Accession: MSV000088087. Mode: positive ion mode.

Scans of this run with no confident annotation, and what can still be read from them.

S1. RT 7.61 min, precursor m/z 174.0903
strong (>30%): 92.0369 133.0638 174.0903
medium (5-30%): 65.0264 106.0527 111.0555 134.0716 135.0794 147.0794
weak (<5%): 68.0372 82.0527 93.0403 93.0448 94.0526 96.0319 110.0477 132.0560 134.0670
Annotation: Losses from the precursor: HCN to 147.0794. Low-mass fragments fit 134.0716 C7H8N3+, 132.0560 C7H6N3+.

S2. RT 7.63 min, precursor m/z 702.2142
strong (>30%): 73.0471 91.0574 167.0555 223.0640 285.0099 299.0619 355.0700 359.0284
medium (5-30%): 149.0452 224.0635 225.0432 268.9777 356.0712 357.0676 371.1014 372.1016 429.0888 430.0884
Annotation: Likely siloxane background ion.

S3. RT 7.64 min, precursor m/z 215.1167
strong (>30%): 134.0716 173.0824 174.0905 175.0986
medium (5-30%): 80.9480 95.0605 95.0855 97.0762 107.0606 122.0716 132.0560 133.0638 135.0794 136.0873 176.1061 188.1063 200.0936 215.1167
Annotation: Losses from the precursor: HCN to 188.1063. Low-mass fragments fit 173.0824 C9H9N4+, 107.0606 C6H7N2+, 97.0762 C5H9N2+, 95.0855 C7H11+, 95.0605 C5H7N2+.

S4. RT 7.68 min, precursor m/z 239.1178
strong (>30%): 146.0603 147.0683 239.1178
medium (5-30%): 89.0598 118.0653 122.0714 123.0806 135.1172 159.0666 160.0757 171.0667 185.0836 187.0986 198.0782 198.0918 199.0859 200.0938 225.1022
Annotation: Best ion formula, uncertain: C15H15N2O+. This scan alone may not settle the call.
Fragment ions: 118.0653 = C8H8N+ | 123.0806 = C8H11O+ | 146.0603 = C9H8NO+ loss of C6H7N | 147.0683 = C9H9NO+• | 160.0757 = C10H10NO+ loss of C5H5N | 185.0836 = C12H11NO+• | 187.0986 = C12H13NO+• | 198.0782 = C12H10N2O+• | 198.0918 = C13H12NO+ loss of C2H3N | 200.0938 = C12H12N2O+• | 225.1022 = C14H13N2O+ loss of CH2 | 239.1178 = C15H15N2O+ (precursor)

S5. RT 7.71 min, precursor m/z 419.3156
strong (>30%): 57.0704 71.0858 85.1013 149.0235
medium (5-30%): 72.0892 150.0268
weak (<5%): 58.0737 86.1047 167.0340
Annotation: Ranked ion formulas (unconfirmed): C26H43O4+ 0.90. If right, neutral C26H42O4, [M+H]+. If C26H43O4+: peaks explained: 149.0235 C8H5O3+, 85.1013 C6H13+, 71.0858 C5H11+, 57.0704 C4H9+. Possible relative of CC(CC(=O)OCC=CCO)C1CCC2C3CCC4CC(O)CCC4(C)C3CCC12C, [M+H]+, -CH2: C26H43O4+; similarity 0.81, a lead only.

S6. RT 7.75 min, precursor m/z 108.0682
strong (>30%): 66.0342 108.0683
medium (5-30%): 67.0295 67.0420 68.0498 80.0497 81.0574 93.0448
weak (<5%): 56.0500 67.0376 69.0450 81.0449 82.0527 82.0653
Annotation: Losses from the precursor: HCN to 81.0574. Low-mass fragments fit 93.0448 C5H5N2+, 80.0497 C5H6N+, 68.0498 C4H6N+, 67.0295 C3H3N2+, 66.0342 C4H4N+.

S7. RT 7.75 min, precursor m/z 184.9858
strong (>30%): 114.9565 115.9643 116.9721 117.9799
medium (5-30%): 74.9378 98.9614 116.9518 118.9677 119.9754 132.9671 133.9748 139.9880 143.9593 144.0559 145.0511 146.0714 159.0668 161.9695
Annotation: Likely inorganic or metal-containing ion. This scan alone may not settle the call.

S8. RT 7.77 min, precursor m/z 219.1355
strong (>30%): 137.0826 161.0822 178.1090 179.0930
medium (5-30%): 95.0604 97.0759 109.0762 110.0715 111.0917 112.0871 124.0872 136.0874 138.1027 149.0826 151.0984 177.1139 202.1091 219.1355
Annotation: Composition C10H15N6+; not identified further.
Fragment ions: 95.0604 = C5H7N2+ | 97.0759 = C5H9N2+ | 109.0762 = C6H9N2+ | 110.0715 = C5H8N3+ | 111.0917 = C6H11N2+ | 112.0871 = C5H10N3+ | 124.0872 = C6H10N3+ loss of C4H5N3 | 136.0874 = C7H10N3+ loss of C3H5N3 | 137.0826 = C6H9N4+ loss of C4H6N2 | 138.1027 = C7H12N3+ loss of C3H3N3 | 149.0826 = C7H9N4+ loss of C3H6N2 | 151.0984 = C7H11N4+ loss of C3H4N2 | 161.0822 = C8H9N4+ loss of C2H6N2 | 178.1090 = C8H12N5+ loss of C2H3N | 202.1091 = C10H12N5+ loss of NH3 | 219.1355 = C10H15N6+ (precursor)

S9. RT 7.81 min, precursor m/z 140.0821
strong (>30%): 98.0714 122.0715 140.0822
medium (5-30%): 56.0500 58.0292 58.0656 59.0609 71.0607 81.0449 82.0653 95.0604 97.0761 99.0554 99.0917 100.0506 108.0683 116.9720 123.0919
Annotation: Ion C6H10N3O+, likely [M+H]+ of C6H9N3O; structure open.
Fragment ions: 56.0500 = C3H6N+ loss of C3H4N2O | 58.0292 = C2H4NO+ loss of C4H6N2 | 58.0656 = C3H8N+ loss of C3H2N2O | 59.0609 = C2H7N2+ loss of C4H3NO | 71.0607 = C3H7N2+ loss of C3H3NO | 81.0449 = C4H5N2+ loss of C2H5NO | 82.0653 = C5H8N+ loss of CH2N2O | 95.0604 = C5H7N2+ loss of CH3NO | 97.0761 = C5H9N2+ loss of HNCO | 98.0714 = C4H8N3+ loss of C2H2O | 99.0554 = C4H7N2O+ loss of C2H3N | 100.0506 = C3H6N3O+ loss of C3H4 | 122.0715 = C6H8N3+ loss of H2O | 140.0822 = C6H10N3O+ (precursor)

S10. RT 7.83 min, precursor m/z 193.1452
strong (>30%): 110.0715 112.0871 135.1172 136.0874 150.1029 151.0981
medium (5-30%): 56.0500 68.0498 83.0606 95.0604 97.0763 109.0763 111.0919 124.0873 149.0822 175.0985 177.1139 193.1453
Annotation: Best ion formula, uncertain: C10H17N4+. Another ion of the same compound would help confirm this.
Fragment ions: 56.0500 = C3H6N+ | 68.0498 = C4H6N+ | 83.0606 = C4H7N2+ | 95.0604 = C5H7N2+ loss of C5H10N2 | 97.0763 = C5H9N2+ loss of C5H8N2 | 109.0763 = C6H9N2+ loss of C4H8N2 | 110.0715 = C5H8N3+ loss of C5H9N | 111.0919 = C6H11N2+ loss of C4H6N2 | 112.0871 = C5H10N3+ loss of C5H7N | 124.0873 = C6H10N3+ loss of C4H7N | 136.0874 = C7H10N3+ loss of C3H7N | 149.0822 = C7H9N4+ loss of C3H8 | 150.1029 = C8H12N3+ loss of C2H5N | 151.0981 = C7H11N4+ loss of C3H6 | 193.1453 = C10H17N4+ (precursor)

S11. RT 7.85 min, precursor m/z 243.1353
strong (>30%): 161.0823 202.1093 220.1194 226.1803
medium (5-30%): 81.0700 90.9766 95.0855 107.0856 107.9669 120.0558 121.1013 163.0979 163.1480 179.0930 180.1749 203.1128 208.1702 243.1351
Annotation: Composition C12H15N6+; not identified further. Another ion of the same compound would help confirm this.

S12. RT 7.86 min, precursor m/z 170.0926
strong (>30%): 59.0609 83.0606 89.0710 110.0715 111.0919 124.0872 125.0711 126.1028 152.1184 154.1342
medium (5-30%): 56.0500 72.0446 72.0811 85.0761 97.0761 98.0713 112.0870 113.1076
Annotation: Ion C7H12N3O2+, likely [M+H]+ of C7H11N3O2; structure open.
Possible structures (probability): 1-Methyl-L-histidine, Cn1cnc(CC(N)C(=O)O)c1 as [M+H]+ (0.06) | 3-methylhistidine, C[n+]1c[nH]cc1CC(N)C(=O)O as [M+H]+ (0.06) | 2-(1H-imidazol-5-ylmethylamino)propanoic acid, CC(NCc1cnc[nH]1)C(=O)O as [M+H]+ (0.04) | other (0.84)
Fragment ions: 56.0500 = C3H6N+ | 59.0609 = C2H7N2+ | 72.0446 = C3H6NO+ loss of C4H6N2O | 72.0811 = C4H10N+ loss of C3H2N2O2 | 83.0606 = C4H7N2+ loss of C3H5NO2 | 85.0761 = C4H9N2+ loss of C3H3NO2 | 89.0710 = C3H9N2O+ loss of C4H3NO | 97.0761 = C5H9N2+ loss of C2H3NO2 | 98.0713 = C4H8N3+ loss of C3H4O2 | 110.0715 = C5H8N3+ loss of C2H4O2 | 111.0919 = C6H11N2+ loss of CHNO2 | 112.0870 = C5H10N3+ loss of C2H2O2 | 124.0872 = C6H10N3+ loss of CH2O2 | 125.0711 = C6H9N2O+ loss of CH3NO | 126.1028 = C6H12N3+ loss of CO2

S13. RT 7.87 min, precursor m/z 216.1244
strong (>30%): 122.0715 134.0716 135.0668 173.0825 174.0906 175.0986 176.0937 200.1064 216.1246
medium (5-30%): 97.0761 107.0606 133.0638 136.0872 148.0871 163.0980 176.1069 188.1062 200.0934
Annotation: Composition C11H14N5+; not identified further. This scan alone may not settle the call.
Fragment ions: 97.0761 = C5H9N2+ | 107.0606 = C6H7N2+ | 122.0715 = C6H8N3+ loss of C5H6N2 | 133.0638 = C7H7N3+• | 134.0716 = C7H8N3+ loss of C4H6N2 | 135.0668 = C6H7N4+ loss of C5H7N | 136.0872 = C7H10N3+ loss of C4H4N2 | 148.0871 = C8H10N3+ loss of C3H4N2 | 163.0980 = C8H11N4+ loss of C3H3N | 173.0825 = C9H9N4+ loss of C2H5N | 174.0906 = C9H10N4+• | 175.0986 = C9H11N4+ loss of C2H3N | 176.0937 = C8H10N5+ loss of C3H4 | 176.1069 = C9H12N4+• | 188.1062 = C10H12N4+• | 200.0934 = C10H10N5+ loss of CH4 | 200.1064 = C11H12N4+• | 216.1246 = C11H14N5+ (precursor)

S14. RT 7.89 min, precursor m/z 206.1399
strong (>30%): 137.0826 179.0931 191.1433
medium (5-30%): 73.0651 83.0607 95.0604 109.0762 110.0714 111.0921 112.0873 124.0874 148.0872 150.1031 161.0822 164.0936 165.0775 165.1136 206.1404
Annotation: Best ion formula, uncertain: C10H16N5+.
Fragment ions: 83.0607 = C4H7N2+ | 95.0604 = C5H7N2+ | 109.0762 = C6H9N2+ loss of C4H7N3 | 110.0714 = C5H8N3+ loss of C5H8N2 | 111.0921 = C6H11N2+ loss of C4H5N3 | 112.0873 = C5H10N3+ loss of C5H6N2 | 124.0874 = C6H10N3+ loss of C4H6N2 | 137.0826 = C6H9N4+ loss of C4H7N | 148.0872 = C8H10N3+ loss of C2H6N2 | 150.1031 = C8H12N3+ loss of C2H4N2 | 161.0822 = C8H9N4+ loss of C2H7N | 164.0936 = C7H10N5+ loss of C3H6 | 165.1136 = C8H13N4+ loss of C2H3N | 206.1404 = C10H16N5+ (precursor)

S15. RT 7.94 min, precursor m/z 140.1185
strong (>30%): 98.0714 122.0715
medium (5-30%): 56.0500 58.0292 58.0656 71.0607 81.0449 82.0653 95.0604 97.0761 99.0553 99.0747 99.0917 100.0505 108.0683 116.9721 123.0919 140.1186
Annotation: Ion C7H14N3+, likely [M+H]+ of C7H13N3; structure open.
Fragment ions: 56.0500 = C3H6N+ loss of C4H8N2 | 58.0656 = C3H8N+ loss of C4H6N2 | 71.0607 = C3H7N2+ loss of C4H7N | 81.0449 = C4H5N2+ loss of C3H9N | 82.0653 = C5H8N+ loss of C2H6N2 | 95.0604 = C5H7N2+ loss of C2H7N | 97.0761 = C5H9N2+ loss of C2H5N | 98.0714 = C4H8N3+ loss of C3H6 | 99.0917 = C5H11N2+ loss of C2H3N | 108.0683 = C6H8N2+• | 123.0919 = C7H11N2+ loss of NH3 | 140.1186 = C7H14N3+ (precursor)
